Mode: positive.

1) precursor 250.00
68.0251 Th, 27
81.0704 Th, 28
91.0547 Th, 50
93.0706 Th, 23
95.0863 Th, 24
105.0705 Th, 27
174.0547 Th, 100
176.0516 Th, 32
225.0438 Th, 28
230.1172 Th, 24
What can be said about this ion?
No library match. No confident formula. tR 10.0 min.

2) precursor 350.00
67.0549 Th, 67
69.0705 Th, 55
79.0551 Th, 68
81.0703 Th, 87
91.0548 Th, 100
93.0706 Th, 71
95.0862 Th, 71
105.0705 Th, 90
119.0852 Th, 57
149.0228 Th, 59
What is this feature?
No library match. No confident formula. Low-mass fragments fit 119.0852 C9H11+, 91.0548 C7H7+, 81.0703 C6H9+. tR 10.0 min.

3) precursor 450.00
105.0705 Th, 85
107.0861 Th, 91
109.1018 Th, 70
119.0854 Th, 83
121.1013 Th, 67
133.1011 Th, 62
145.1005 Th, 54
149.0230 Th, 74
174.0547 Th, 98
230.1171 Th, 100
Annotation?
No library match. No confident formula. Low-mass fragments fit 119.0854 C9H11+, 107.0861 C8H11+. tR 10.0 min.

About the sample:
Study organism: Water
Preparation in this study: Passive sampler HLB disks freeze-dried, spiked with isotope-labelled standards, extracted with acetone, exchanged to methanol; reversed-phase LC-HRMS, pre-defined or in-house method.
Run details: material: river water passive sampler extract; method: in-house method, reversed-phase LC-HRMS
Keywords: Network
Repository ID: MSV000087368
